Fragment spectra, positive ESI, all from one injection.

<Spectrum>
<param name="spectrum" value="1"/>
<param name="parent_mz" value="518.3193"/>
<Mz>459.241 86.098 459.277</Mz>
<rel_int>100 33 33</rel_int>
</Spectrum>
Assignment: Composition C24H50NNaO7P+; not identified further. This scan alone may not settle the call. Some main peaks are unassigned, so the spectrum may be mixed. RT = 137 s

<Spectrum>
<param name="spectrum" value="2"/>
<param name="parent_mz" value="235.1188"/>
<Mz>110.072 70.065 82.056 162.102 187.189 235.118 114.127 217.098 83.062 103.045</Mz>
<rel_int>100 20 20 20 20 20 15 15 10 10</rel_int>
<ion>"C5H8N3+" "C4H8N+" "" "C9H12N3+" "" "precursor" "" "" "" ""</ion>
</Spectrum>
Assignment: Tentatively Cyclo(his-pro), O=C1C(Cc2cnc[nH]2)N=C(O)C2CCCN12 (C11H14N4O2, [M+H]+). Likely class: Carboxylic acids and derivatives. (p = 0.56). RT = 138 s.
Chance of each structure for C11H14N4O2 [M+H]+: Cyclo(his-pro), O=C1C(Cc2cnc[nH]2)N=C(O)C2CCCN12: 0.56; none of these: 0.44

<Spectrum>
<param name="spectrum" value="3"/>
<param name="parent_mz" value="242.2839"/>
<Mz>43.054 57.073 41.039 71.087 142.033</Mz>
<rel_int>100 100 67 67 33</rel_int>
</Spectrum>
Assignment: Composition C16H36N+; not identified further. Some main peaks are unassigned, so the spectrum may be mixed. RT = 139 s

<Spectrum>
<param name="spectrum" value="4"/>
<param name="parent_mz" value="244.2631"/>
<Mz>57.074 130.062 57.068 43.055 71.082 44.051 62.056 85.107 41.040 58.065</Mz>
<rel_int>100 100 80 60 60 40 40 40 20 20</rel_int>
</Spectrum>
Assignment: By mass alone: 58.065 C3H8N+, 43.055 C3H7+, 41.040 C3H5+. RT = 139 s

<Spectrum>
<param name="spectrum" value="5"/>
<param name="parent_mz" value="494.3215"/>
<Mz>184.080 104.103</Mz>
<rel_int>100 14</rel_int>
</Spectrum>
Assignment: Best ion formula, uncertain: C24H49NO7P+. This scan alone may not settle the call. RT = 140 s

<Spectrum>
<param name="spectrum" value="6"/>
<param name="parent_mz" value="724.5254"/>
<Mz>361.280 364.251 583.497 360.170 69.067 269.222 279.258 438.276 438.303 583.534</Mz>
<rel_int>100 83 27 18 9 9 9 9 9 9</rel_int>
<ion>"" "C21H34NO4+" "" "" "" "" "" "C24H41NO4P+" "" ""</ion>
</Spectrum>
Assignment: Best ion formula, uncertain: C41H75NO7P+. (p = 0.84). RT = 140 s

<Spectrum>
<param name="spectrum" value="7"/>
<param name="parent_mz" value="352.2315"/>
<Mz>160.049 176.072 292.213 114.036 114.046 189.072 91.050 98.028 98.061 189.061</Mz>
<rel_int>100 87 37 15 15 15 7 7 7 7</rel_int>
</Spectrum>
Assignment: Mass differences fit C2H4O2 to 292.213. By mass alone: 98.061 C5H8NO+. RT = 141 s

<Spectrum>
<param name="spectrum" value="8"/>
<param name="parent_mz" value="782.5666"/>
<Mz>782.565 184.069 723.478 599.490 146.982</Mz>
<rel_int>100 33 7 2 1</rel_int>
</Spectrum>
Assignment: Best ion formula, uncertain: C42H82NNaO8P+. RT = 142 s

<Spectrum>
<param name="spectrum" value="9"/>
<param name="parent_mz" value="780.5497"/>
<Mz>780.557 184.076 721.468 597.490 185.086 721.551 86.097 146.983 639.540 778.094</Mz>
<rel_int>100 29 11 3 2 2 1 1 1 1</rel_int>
<ion>"precursor" "C12H10NO+" "" "" "" "" "C5H12N+" "C4H4O4P+" "" ""</ion>
</Spectrum>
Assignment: Best ion formula, uncertain: C42H80NNaO8P+. Likely class: Glycerophospholipids. (p = 0.62). RT = 142 s

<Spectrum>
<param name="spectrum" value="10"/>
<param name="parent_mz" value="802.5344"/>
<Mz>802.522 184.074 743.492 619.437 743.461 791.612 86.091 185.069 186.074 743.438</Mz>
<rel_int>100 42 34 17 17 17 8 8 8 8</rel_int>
<ion>"" "" "C42H73NaO7P+" "" "C41H69NaO8P+" "" "" "" "C6H13NNaO4+" ""</ion>
</Spectrum>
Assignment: Best ion formula, uncertain: C44H78NNaO8P+. This ion alone may not settle the call. (p = 0.72). RT = 142 s

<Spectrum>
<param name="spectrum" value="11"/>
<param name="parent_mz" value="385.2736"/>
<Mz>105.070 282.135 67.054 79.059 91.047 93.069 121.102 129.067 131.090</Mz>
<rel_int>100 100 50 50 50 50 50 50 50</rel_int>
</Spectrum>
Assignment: Composition C25H37O3+; not identified further. This scan alone may not settle the call. Some main peaks are unassigned, so the spectrum may be mixed. RT = 143 s

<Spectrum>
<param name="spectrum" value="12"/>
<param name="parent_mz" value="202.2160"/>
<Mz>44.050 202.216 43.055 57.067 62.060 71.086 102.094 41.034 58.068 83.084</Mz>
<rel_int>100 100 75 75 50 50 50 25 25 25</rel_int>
<ion>"C2H6N+" "precursor" "C3H7+" "" "C2H8NO+" "C5H11+" "" "" "" ""</ion>
</Spectrum>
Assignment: Likely formula C12H27NO ([M+H]+, ion C12H28NO+). Likely class: Organonitrogen compounds. This scan alone may not settle the call. (p = 0.91). RT = 143 s

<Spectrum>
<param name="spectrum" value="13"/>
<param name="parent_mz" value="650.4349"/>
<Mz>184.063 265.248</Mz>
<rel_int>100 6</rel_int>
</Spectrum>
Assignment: Composition C33H65NO9P+; not identified further. Likely class: Glycerophospholipids. This scan alone may not settle the call. (p = 0.98). RT = 144 s

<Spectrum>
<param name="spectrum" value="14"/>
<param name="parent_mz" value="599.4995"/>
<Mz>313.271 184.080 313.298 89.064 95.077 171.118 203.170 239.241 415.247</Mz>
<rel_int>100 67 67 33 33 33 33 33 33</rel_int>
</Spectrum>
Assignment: Best ion formula, uncertain: C37H68NaO4+. This ion alone may not settle the call. RT = 145 s

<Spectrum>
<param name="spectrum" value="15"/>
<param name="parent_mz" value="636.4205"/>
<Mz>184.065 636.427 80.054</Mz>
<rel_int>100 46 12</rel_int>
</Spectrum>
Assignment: Composition C32H63NO9P+; not identified further. Likely class: Glycerophospholipids. This scan alone may not settle the call. (p = 0.98). RT = 145 s

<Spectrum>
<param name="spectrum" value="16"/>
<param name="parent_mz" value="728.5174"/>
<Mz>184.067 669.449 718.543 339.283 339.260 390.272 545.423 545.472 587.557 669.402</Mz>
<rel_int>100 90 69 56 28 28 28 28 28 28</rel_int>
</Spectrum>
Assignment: Best ion formula, uncertain: C40H75NO8P+. This scan alone may not settle the call. RT = 146 s

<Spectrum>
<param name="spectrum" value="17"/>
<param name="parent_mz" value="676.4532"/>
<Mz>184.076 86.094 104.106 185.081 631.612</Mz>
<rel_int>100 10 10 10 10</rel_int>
<ion>"C12H10NO+" "" "C5H14NO+" "" ""</ion>
</Spectrum>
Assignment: Likely formula C35H66NO9P ([M+H]+, ion C35H67NO9P+). Likely class: Glycerophospholipids. (p = 0.85) The spectrum may be mixed. RT = 146 s

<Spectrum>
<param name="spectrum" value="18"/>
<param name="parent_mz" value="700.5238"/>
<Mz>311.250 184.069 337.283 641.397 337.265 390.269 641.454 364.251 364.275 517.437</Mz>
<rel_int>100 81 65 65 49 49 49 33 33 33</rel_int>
<ion>"" "" "" "" "" "" "C36H66O7P+" "" "" ""</ion>
</Spectrum>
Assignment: Best ion formula, uncertain: C39H75NO7P+. Likely class: Glycerophospholipids. This scan alone may not settle the call. (p = 0.86). RT = 147 s

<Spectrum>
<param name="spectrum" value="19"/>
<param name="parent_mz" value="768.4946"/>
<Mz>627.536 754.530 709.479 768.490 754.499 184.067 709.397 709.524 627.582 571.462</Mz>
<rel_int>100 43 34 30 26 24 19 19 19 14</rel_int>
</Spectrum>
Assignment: Best ion formula, uncertain: C40H76KNO8P+. This ion alone may not settle the call. RT = 148 s

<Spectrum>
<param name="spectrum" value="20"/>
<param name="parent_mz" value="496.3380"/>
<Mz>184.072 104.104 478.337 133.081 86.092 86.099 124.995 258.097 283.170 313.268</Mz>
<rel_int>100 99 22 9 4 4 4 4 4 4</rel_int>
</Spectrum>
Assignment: Composition C24H51NO7P+; not identified further. This scan alone may not settle the call. RT = 148 s

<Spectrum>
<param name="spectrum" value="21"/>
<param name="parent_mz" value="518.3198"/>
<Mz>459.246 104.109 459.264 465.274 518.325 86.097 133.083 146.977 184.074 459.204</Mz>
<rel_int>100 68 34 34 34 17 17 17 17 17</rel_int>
<ion>"C21H41NaO7P+" "" "" "" "precursor" "C5H12N+" "" "" "" ""</ion>
</Spectrum>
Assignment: Tentatively the lipid LPC 16:0 (C24H50NO7P, [M+Na]+). (p = 0.69). RT = 148 s

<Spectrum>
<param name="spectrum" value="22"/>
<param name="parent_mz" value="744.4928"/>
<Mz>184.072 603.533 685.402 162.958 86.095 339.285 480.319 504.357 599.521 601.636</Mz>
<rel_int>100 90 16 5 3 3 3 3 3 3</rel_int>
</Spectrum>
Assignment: Tentatively the lipid PC 30:0 (C38H76NO8P, [M+K]+). This ion alone may not settle the call. (p = 0.66). RT = 149 s

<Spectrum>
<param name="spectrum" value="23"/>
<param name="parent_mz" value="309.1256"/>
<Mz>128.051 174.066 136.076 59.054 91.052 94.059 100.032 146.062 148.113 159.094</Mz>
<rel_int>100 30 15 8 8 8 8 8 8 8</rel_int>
<ion>"C9H6N+" "" "C8H10NO+" "" "" "" "" "" "C10H14N+" "C7H15N2S+"</ion>
</Spectrum>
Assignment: Likely benzylpenilloic acid, CC1(C)SC(CNC(=O)Cc2ccccc2)NC1C(=O)O (C15H20N2O3S, [M+H]+). This scan alone may not settle the call. (p = 0.74). RT = 149 s.
Chance of each structure for C15H20N2O3S [M+H]+: benzylpenilloic acid, CC1(C)SC(CNC(=O)Cc2ccccc2)NC1C(=O)O: 0.74; none of these: 0.26

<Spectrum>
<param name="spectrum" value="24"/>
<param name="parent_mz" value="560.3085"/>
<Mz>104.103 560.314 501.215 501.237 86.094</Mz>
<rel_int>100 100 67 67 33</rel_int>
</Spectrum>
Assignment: Composition C26H52KNO7P+; not identified further. This scan alone may not settle the call. RT = 149 s

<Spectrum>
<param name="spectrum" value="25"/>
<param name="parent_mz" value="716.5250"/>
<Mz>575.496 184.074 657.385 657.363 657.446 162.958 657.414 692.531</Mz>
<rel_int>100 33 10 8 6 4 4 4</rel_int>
<ion>"" "" "" "" "C36H66O8P+" "" "" ""</ion>
</Spectrum>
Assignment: Likely formula C39H74NO8P ([M+H]+, ion C39H75NO8P+). Likely class: Glycerophospholipids. This scan alone may not settle the call. (p = 0.87). RT = 149 s

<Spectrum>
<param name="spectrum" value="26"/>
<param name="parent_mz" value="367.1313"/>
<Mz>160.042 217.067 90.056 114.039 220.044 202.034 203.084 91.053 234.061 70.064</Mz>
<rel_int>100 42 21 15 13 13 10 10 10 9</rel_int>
<ion>"C6H10NO2S+" "" "C3H8NO2+" "" "C11H10NO2S+" "" "" "" "" "C4H8N+"</ion>
</Spectrum>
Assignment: Likely formula C17H22N2O5S ([M+H]+, ion C17H23N2O5S+). This scan alone may not settle the call. (p = 0.74). RT = 150 s.
Chance of each structure for C17H22N2O5S [M+H]+: COC(=O)C(NC(=O)Cc1ccccc1)C1NC(C(=O)O)C(C)(C)S1: 0.34; none of these: 0.66

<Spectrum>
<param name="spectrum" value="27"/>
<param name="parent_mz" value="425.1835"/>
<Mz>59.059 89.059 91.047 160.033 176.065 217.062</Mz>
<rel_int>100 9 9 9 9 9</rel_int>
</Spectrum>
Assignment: By mass alone: 89.059 C4H9O2+, 59.059 C2H7N2+. RT = 150 s

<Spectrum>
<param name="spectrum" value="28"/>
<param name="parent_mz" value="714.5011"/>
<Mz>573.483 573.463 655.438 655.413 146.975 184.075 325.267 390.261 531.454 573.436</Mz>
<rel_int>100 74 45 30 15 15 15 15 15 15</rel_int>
<ion>"C37H65O4+" "C33H66O5P+" "C36H64O8P+" "" "" "" "" "" "" ""</ion>
</Spectrum>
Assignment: Best ion formula, uncertain: C39H73NO8P+. This scan alone may not settle the call. (p = 0.73). RT = 150 s

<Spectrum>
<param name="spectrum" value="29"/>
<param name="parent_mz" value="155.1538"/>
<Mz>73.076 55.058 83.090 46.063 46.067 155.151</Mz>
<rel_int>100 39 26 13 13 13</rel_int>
<ion>"C3H9N2+" "" "" "" "" ""</ion>
</Spectrum>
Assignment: Best ion formula, uncertain: C9H19N2+. Likely class: Organonitrogen compounds. This scan alone may not settle the call. (p = 0.72). RT = 150 s.
Chance of each structure for C9H18N2 [M+H]+: N'-cyclohexyl-N,N-dimethylmethanimidamide, CN(C)C=NC1CCCCC1: 0.17; none of these: 0.83

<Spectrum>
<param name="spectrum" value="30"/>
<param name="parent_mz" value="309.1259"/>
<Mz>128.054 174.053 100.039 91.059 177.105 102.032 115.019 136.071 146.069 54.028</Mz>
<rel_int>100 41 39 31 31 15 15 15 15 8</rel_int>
<ion>"C6H10NS+" "" "C4H6NO2+" "" "C7H17N2OS+" "" "" "" "" ""</ion>
</Spectrum>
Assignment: Likely benzylpenilloic acid, CC1(C)SC(CNC(=O)Cc2ccccc2)NC1C(=O)O (C15H20N2O3S, [M+H]+). Likely class: Carboxylic acids and derivatives. This scan alone may not settle the call. (p = 0.74). RT = 150 s.
Chance of each structure for C15H20N2O3S [M+H]+: benzylpenilloic acid, CC1(C)SC(CNC(=O)Cc2ccccc2)NC1C(=O)O: 0.74; none of these: 0.26

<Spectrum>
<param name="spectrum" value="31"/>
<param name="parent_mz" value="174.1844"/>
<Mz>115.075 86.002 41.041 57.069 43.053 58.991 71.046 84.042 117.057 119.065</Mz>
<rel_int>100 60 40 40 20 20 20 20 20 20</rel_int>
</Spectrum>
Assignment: Composition C10H24NO+; not identified further. This scan alone may not settle the call. Some main peaks are unassigned, so the spectrum may be mixed. RT = 151 s

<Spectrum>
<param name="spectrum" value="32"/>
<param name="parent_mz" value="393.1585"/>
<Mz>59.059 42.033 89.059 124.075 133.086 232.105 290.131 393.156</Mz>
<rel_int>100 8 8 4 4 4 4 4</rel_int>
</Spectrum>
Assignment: By mass alone: 89.059 C4H9O2+, 59.059 C2H7N2+, 42.033 C2H4N+. Candidate ion formulas, none certain: C18H25N4O4S+ (score 0.20, explains 100%). The spectrum may be mixed. RT = 151 s

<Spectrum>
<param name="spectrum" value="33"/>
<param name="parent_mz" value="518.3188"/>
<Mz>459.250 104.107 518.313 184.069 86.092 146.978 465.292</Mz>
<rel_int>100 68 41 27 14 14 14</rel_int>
<ion>"C21H41NaO7P+" "C5H14NO+" "" "" "" "" "C21H47NaO7P+"</ion>
</Spectrum>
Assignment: Likely the lipid LPC 16:0 (C24H50NO7P, [M+Na]+). (p = 0.71). RT = 151 s

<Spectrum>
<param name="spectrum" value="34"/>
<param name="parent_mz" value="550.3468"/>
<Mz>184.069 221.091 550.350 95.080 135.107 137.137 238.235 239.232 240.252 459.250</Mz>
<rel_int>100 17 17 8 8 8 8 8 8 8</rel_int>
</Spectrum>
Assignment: Best ion formula, uncertain: C27H53NO8P+. This ion alone may not settle the call. RT = 151 s

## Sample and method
Organism: Homo sapiens
Instrument: ABI Sciex 6600 TripleTOF
Genotype: circLARP2 knockout
Strain: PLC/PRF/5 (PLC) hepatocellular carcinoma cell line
Material: Cultured cells
Sample: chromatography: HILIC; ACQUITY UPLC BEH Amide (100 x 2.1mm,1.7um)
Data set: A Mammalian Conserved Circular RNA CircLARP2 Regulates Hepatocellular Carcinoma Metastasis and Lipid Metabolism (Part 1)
